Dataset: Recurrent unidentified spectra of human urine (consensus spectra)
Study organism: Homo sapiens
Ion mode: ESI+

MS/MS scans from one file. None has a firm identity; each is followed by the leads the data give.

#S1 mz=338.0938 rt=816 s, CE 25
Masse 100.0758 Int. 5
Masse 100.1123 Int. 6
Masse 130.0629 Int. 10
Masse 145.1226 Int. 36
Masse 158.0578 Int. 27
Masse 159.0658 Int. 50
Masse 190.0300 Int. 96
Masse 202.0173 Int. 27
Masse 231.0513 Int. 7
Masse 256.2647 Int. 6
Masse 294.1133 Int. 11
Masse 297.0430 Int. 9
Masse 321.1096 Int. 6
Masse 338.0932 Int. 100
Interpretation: [M+Na]+ of C16H17N3O2S; best candidate, uncertain: Omeprazole 4-desmethylthioether, COc1ccc2nc(SCc3[nH]cc(C)c(=O)c3C)[nH]c2c1. Likely class: Benzimidazoles.
Peak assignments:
- m/z 100.0758 C5H10NO+
- m/z 130.0629 C7H9NNa+
- m/z 158.0578 C8H9NNaO+
- m/z 159.0658 C8H10NNaO+•
- m/z 202.0173 C8H7N2NaOS+•
- m/z 338.0932 precursor
Chance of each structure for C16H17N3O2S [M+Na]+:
- Omeprazole 4-desmethylthioether, COc1ccc2nc(SCc3[nH]cc(C)c(=O)c3C)[nH]c2c1: 0.66
- none of these: 0.34

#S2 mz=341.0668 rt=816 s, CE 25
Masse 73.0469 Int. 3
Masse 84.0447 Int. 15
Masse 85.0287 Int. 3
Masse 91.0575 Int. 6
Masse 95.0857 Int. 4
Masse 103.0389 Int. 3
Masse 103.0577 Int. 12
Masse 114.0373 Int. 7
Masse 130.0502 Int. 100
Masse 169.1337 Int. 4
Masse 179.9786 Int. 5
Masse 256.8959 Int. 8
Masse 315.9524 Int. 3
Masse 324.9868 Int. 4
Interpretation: [M+H]+ of C11H20N2O4S3; best candidate, uncertain: Thujan-3-ol, CC(=O)NC(CSC(S)=NCCCC[S+](C)[O-])C(=O)O.
Peak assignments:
- m/z 84.0447 C4H6NO+
- m/z 91.0575 C4H11S+
- m/z 95.0857 C7H11+
- m/z 103.0577 C5H11S+
- m/z 114.0373 C5H8NS+
- m/z 130.0502 C5H8NO3+
- m/z 179.9786 C4H6NO3S2+
Chance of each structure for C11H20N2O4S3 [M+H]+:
- Thujan-3-ol, CC(=O)NC(CSC(S)=NCCCC[S+](C)[O-])C(=O)O: 0.62
- none of these: 0.38

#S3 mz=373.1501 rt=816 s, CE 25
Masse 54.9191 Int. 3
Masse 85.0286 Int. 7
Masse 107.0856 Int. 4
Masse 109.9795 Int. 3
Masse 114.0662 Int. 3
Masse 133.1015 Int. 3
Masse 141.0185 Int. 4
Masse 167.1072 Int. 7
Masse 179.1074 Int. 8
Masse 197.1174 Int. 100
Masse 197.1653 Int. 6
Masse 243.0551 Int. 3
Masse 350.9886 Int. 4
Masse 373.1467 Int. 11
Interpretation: C17H25O9+; most likely C17H24O9 as [M+H]+. No structure assigned.
Peak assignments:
- m/z 85.0286 C4H5O2+
- m/z 141.0185 C6H5O4+
- m/z 167.1072 C10H15O2+
- m/z 179.1074 C11H15O2+
- m/z 197.1174 C11H17O3+
- m/z 373.1467 precursor
Chance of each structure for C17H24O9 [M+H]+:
- Glycosylatelactone A, CCc1c(OC2OC(C(=O)O)C(O)C(O)C2O)cc(C(C)CC)oc1=O: 0.15
- none of these: 0.85

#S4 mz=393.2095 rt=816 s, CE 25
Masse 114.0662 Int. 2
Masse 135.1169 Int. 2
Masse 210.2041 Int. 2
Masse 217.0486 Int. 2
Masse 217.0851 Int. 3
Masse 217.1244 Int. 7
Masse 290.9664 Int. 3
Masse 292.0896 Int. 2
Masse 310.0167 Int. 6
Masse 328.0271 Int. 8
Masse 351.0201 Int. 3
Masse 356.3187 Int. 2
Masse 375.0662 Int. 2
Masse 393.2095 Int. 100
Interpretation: Composition C16H34NaO9+; not identified further. Another ion of the same compound would help confirm this.

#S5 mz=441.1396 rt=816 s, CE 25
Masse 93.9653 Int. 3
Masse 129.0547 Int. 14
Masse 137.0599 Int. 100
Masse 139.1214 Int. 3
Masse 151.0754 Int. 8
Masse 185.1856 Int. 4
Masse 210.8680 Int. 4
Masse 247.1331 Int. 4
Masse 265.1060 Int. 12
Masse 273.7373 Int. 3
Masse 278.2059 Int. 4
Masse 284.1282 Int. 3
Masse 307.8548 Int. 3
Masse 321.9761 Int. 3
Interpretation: Small ions: 137.0599 C8H9O2+, 129.0547 C6H9O3+. Ranked ion formulas (unconfirmed): C17H27N2NaO8P+ (score 0.11, explains 63%). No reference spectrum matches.

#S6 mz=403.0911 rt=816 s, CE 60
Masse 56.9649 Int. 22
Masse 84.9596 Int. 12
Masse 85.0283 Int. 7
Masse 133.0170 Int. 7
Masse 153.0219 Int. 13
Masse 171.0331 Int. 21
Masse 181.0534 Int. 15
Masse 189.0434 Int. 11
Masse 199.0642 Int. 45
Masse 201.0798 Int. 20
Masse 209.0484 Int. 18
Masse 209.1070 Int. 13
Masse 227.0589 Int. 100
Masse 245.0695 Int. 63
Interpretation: Precursor loses C6H8O6 to 227.0589. Small ions: 85.0283 C4H5O2+. Formula: undetermined. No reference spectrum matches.

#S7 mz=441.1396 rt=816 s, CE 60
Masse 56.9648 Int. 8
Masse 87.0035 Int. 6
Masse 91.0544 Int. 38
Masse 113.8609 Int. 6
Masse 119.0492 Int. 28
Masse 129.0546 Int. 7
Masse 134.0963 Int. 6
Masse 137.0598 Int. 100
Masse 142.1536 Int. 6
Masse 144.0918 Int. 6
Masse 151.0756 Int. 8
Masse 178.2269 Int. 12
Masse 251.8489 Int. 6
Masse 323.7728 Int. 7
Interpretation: Ion formula probably C20H25O11+.
Peak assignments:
- m/z 91.0544 C7H7+
- m/z 119.0492 C8H7O+
- m/z 129.0546 C6H9O3+
- m/z 137.0598 C8H9O2+
- m/z 151.0756 C9H11O2+

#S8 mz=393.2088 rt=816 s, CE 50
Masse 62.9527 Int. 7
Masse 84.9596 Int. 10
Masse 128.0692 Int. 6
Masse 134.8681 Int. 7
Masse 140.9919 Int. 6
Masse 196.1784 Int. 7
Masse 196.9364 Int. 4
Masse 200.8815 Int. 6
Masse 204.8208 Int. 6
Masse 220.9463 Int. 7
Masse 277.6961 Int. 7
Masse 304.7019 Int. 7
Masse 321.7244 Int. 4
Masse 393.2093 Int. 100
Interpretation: Ion formula probably C16H34NaO9+. Another ion of the same compound would help confirm this.

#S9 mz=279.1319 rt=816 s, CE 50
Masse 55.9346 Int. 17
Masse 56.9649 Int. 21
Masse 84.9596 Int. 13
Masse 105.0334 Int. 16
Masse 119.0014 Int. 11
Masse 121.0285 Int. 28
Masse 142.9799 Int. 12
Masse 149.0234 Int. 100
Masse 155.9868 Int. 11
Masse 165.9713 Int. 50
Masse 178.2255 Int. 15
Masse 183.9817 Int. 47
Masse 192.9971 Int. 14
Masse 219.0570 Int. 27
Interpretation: Composition C12H20N2NaO4+; not identified further. This scan alone may not settle the call. Some main peaks are unassigned, so the spectrum may be mixed.

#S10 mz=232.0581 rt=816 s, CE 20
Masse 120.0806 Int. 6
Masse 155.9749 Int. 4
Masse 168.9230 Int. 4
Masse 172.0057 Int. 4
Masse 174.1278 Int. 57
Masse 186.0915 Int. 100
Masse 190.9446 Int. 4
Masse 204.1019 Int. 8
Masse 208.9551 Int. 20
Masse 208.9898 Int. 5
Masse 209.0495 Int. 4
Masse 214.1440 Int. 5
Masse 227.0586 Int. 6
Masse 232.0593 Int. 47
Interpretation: Small ions: 120.0806 C8H10N+. Formula: undetermined. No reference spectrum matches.

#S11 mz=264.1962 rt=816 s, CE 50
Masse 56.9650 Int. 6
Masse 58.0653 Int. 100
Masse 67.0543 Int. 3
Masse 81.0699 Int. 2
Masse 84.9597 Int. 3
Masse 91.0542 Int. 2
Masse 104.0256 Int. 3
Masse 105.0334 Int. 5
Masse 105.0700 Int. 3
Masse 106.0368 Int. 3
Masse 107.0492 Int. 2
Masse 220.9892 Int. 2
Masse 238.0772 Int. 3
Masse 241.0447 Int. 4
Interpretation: Tentatively Tramadol, COc1cccc(C2(O)CCCCC2CN(C)C)c1 or a related isomer (C16H25NO2, [M+H]+).
Peak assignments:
- m/z 58.0653 C3H8N+
- m/z 105.0334 C7H5O+
Chance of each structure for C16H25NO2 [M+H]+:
- Tramadol, COc1cccc(C2(O)CCCCC2CN(C)C)c1: 0.31
- Desvenlafaxine, CN(C)CC(c1ccc(O)cc1)C1(O)CCCCC1: 0.12
- CC1CCCC(CN(C)C)C1(O)c1cccc(O)c1: 0.04
- none of these: 0.53

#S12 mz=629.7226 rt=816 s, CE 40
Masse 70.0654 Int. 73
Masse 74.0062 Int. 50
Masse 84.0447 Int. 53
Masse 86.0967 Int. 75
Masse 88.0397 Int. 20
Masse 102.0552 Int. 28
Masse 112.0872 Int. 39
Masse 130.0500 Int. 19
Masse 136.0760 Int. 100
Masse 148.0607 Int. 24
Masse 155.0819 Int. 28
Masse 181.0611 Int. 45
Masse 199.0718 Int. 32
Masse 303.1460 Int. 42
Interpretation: Small ions: 155.0819 C7H11N2O2+, 148.0607 C5H10NO4+, 136.0760 C8H10NO+, 130.0500 C5H8NO3+, 112.0872 C5H10N3+, 102.0552 C4H8NO2+, 88.0397 C3H6NO2+, 86.0967 C5H12N+, 84.0447 C4H6NO+, 70.0654 C4H8N+. Often a marker: 136.0760 (tyrosine immonium), 86.0967 (leucine or isoleucine immonium), 84.0447 (glutamate or glutamine fragment); isomers are possible. Formula: undetermined. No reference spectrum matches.

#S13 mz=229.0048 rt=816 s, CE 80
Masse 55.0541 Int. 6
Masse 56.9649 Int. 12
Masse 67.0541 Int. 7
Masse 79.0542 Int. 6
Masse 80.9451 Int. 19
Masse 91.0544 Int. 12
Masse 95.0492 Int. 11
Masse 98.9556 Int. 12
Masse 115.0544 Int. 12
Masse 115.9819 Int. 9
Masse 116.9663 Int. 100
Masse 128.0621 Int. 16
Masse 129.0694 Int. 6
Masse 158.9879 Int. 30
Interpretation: Formula: undetermined. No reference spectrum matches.

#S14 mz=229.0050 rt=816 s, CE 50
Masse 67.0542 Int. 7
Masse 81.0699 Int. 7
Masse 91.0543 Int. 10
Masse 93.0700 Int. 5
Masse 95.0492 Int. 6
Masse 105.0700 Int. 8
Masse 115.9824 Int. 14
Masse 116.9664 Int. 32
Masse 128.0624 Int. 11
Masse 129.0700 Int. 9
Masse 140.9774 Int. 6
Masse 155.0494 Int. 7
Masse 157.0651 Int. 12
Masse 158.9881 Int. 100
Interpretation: Formula: undetermined. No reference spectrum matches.

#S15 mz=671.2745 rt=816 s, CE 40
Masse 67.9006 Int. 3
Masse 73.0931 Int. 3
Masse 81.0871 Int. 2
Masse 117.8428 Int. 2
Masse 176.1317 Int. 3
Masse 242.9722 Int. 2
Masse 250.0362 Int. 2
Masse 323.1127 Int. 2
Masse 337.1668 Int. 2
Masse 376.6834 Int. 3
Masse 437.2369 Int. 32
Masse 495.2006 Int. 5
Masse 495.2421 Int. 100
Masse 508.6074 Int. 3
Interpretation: C26H48NaO18+; most likely C26H48O18 as [M+Na]+. No structure assigned. Another ion of the same compound would help confirm this.
Peak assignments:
- m/z 437.2369 C18H38NaO10+
- m/z 495.2421 C20H40NaO12+

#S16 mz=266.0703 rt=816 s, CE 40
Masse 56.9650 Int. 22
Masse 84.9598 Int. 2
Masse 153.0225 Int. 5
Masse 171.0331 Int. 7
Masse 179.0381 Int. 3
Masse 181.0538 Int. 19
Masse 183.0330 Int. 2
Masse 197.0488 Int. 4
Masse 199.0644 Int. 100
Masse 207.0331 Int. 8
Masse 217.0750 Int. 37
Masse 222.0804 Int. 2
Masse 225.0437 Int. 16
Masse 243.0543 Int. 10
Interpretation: Likely metal adduct ion.

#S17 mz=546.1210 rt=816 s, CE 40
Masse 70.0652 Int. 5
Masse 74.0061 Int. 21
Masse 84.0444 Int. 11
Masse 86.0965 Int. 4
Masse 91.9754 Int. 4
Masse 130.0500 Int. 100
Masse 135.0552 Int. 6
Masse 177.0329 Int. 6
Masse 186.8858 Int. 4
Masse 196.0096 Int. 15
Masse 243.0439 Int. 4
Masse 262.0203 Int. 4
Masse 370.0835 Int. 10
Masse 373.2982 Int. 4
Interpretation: Small ions: 135.0552 C7H7N2O+, 130.0500 C5H8NO3+, 84.0444 C4H6NO+. Formula: undetermined. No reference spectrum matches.

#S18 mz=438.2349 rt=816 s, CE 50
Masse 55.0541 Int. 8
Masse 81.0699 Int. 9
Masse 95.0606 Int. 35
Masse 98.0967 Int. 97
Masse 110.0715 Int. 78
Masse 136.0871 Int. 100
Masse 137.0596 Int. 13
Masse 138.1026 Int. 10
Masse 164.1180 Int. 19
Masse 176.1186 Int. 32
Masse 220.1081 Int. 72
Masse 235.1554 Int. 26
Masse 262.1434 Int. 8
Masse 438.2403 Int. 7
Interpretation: C20H32N5O6+; most likely C20H31N5O6 as [M+H]+. No structure assigned. This scan alone may not settle the call.
Peak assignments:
- m/z 55.0541 C4H7+
- m/z 81.0699 C6H9+
- m/z 95.0606 C5H7N2+
- m/z 98.0967 C6H12N+
- m/z 110.0715 C5H8N3+
- m/z 136.0871 C7H10N3+
- m/z 137.0596 C8H9O2+
- m/z 138.1026 C7H12N3+
- m/z 164.1180 C9H14N3+
- m/z 176.1186 C10H14N3+
- m/z 220.1081 C11H14N3O2+
- m/z 235.1554 C12H19N4O+
- m/z 262.1434 C15H20NO3+
- m/z 438.2403 precursor

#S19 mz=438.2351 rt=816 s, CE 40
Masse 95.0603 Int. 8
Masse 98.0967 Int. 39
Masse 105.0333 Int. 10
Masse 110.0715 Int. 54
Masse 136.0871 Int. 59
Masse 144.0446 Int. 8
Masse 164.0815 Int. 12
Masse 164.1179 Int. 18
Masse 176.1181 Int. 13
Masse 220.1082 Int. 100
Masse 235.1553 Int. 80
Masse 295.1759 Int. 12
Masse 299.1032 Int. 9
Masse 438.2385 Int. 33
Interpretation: C20H32N5O6+; most likely C20H31N5O6 as [M+H]+. No structure assigned. This scan alone may not settle the call.
Peak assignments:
- m/z 95.0603 C5H7N2+
- m/z 98.0967 C6H12N+
- m/z 105.0333 C7H5O+
- m/z 110.0715 C5H8N3+
- m/z 136.0871 C7H10N3+
- m/z 144.0446 C9H6NO+
- m/z 164.0815 C8H10N3O+
- m/z 164.1179 C9H14N3+
- m/z 176.1181 C10H14N3+
- m/z 220.1082 C11H14N3O2+
- m/z 235.1553 C12H19N4O+
- m/z 438.2385 precursor

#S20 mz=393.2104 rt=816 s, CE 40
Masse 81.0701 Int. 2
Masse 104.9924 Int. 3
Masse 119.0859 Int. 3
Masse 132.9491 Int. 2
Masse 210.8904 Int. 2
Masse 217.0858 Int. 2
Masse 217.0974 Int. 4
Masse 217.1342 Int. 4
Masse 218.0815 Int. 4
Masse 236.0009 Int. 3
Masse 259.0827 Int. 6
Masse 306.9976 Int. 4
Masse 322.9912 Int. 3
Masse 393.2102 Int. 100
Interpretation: Composition C16H34NaO9+; not identified further. Another ion of the same compound would help confirm this.

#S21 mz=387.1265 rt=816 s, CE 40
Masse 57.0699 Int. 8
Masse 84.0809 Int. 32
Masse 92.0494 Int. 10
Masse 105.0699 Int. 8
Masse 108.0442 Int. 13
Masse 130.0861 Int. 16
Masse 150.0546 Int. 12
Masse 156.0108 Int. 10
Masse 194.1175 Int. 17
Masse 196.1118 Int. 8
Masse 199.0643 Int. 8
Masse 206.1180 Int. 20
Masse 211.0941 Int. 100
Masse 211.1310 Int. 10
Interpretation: Precursor loses C6H8O6 to 211.0941. Small ions: 130.0861 C6H12NO2+, 108.0442 C6H6NO+, 105.0699 C8H9+, 92.0494 C6H6N+, 84.0809 C5H10N+, 57.0699 C4H9+. Often a marker: 84.0809 (lysine or pipecolate immonium); isomers are possible. Formula: undetermined. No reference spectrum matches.

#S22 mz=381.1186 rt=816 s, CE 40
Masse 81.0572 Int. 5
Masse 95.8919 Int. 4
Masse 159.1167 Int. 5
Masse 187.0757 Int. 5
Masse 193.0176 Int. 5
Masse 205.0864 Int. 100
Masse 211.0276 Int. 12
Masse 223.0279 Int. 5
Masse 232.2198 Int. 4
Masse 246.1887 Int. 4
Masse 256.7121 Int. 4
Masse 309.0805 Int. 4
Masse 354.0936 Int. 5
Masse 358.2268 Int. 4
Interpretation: Ion formula probably C18H21O9+. This scan alone may not settle the call.
Peak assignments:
- m/z 159.1167 C12H15+
- m/z 187.0757 C12H11O2+
- m/z 205.0864 C12H13O3+

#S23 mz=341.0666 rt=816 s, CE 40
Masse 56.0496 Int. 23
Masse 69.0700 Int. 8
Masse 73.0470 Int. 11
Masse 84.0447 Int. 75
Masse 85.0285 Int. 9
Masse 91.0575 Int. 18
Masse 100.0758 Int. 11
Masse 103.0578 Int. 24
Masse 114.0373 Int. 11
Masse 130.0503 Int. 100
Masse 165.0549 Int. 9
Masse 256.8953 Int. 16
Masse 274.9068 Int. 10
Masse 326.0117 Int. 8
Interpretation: [M+H]+ of C11H20N2O4S3; best candidate, uncertain: Thujan-3-ol, CC(=O)NC(CSC(S)=NCCCC[S+](C)[O-])C(=O)O. This scan alone may not settle the call.
Peak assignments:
- m/z 56.0496 C3H6N+
- m/z 69.0700 C5H9+
- m/z 84.0447 C4H6NO+
- m/z 85.0285 C4H5O2+
- m/z 91.0575 C4H11S+
- m/z 100.0758 C5H10NO+
- m/z 103.0578 C5H11S+
- m/z 114.0373 C5H8NS+
- m/z 130.0503 C5H8NO3+
- m/z 165.0549 C9H9O3+
Chance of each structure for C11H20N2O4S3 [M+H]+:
- Thujan-3-ol, CC(=O)NC(CSC(S)=NCCCC[S+](C)[O-])C(=O)O: 0.58
- none of these: 0.42

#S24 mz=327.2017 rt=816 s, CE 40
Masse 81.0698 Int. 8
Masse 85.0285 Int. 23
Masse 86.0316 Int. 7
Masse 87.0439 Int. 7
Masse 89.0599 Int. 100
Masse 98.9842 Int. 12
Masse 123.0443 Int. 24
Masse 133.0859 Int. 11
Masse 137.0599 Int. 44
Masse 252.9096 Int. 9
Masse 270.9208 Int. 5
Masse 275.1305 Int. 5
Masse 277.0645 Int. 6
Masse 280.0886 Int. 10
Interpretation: [M+H]+ of C14H30O8; best candidate, uncertain: heptaethylene glycol, OCCOCCOCCOCCOCCOCCOCCO.
Peak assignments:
- m/z 81.0698 C6H9+
- m/z 85.0285 C4H5O2+
- m/z 87.0439 C4H7O2+
- m/z 89.0599 C4H9O2+
- m/z 123.0443 C7H7O2+
- m/z 133.0859 C6H13O3+
- m/z 137.0599 C8H9O2+
Chance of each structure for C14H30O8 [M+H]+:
- heptaethylene glycol, OCCOCCOCCOCCOCCOCCOCCO: 0.62
- none of these: 0.38

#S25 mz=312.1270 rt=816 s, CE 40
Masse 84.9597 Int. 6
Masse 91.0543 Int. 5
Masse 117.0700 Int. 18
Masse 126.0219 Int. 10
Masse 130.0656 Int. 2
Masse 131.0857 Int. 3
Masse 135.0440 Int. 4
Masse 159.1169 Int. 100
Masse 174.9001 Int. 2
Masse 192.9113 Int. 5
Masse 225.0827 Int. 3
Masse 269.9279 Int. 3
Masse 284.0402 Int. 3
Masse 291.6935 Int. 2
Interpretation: Ion formula probably C15H22NO4S+.
Peak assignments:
- m/z 91.0543 C7H7+
- m/z 117.0700 C9H9+
- m/z 126.0219 C2H8NO3S+
- m/z 135.0440 C8H7O2+
- m/z 159.1169 C12H15+

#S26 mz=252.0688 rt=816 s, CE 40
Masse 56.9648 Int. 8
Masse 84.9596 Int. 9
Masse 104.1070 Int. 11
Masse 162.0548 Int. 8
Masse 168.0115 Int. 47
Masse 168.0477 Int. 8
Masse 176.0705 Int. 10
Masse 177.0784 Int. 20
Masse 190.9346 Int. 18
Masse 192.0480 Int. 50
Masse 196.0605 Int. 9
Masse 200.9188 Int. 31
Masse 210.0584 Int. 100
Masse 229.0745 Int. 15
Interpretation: C12H14NO3S+; most likely C12H13NO3S as [M+H]+. No structure assigned.
Peak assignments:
- m/z 162.0548 C9H8NO2+ (C3H6OS lost)
- m/z 168.0115 C7H6NO2S+ (C5H8O lost)
- m/z 168.0477 C8H10NOS+ (C4H4O2 lost)
- m/z 176.0705 C10H10NO2+ (C2H4OS lost)
- m/z 177.0784 C10H11NO2+•
- m/z 192.0480 C10H10NOS+ (C2H4O2 lost)
- m/z 210.0584 C10H12NO2S+ (C2H2O lost)

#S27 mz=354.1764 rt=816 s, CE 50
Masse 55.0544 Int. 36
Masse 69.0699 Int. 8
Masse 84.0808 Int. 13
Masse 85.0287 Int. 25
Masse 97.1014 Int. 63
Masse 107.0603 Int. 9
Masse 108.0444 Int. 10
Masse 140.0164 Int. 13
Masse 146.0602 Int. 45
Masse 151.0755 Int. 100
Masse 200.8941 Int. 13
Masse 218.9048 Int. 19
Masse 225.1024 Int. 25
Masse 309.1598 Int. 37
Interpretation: Composition C14H28NO9+; not identified further. This scan alone may not settle the call.
Peak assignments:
- m/z 55.0544 C4H7+
- m/z 69.0699 C5H9+
- m/z 85.0287 C4H5O2+
- m/z 97.1014 C7H13+
- m/z 151.0755 C9H11O2+

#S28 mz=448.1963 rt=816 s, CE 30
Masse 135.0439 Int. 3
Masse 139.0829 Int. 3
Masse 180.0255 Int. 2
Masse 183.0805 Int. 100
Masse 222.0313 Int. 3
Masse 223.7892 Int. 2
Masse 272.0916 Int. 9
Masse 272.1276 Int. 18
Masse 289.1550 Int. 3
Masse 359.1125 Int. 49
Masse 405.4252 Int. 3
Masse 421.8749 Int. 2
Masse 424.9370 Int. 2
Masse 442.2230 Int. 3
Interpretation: Ion formula probably C23H30NO8+. This scan alone may not settle the call.
Peak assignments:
- m/z 183.0805 C13H11O+
- m/z 272.0916 C15H14NO4+
- m/z 272.1276 C16H18NO3+
- m/z 359.1125 C19H19O7+ (C4H11NO lost)
Chance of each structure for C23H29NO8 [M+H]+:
- CN1CCC23CCCCC2C1C(=O)c1ccc(OC2OC(C(=O)O)C(O)C(O)C2O)cc13: 0.15
- CN1CCC23c4c5cccc4OC2C(OC2OC(C(=O)O)C(O)C(O)C2O)CCC3C1C5: 0.03
- none of these: 0.82

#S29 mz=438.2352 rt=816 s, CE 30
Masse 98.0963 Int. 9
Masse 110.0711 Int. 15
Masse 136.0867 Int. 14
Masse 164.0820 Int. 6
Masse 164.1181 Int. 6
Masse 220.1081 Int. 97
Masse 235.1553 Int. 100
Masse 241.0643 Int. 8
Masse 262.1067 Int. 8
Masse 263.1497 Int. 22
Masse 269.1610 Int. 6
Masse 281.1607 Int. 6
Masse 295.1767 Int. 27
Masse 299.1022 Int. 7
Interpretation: C20H32N5O6+; most likely C20H31N5O6 as [M+H]+. No structure assigned. This scan alone may not settle the call.
Peak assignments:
- m/z 98.0963 C6H12N+
- m/z 110.0711 C5H8N3+
- m/z 136.0867 C7H10N3+
- m/z 164.0820 C8H10N3O+
- m/z 164.1181 C9H14N3+
- m/z 220.1081 C11H14N3O2+
- m/z 235.1553 C12H19N4O+
- m/z 269.1610 C12H21N4O3+
- m/z 281.1607 C13H21N4O3+
- m/z 295.1767 C14H23N4O3+
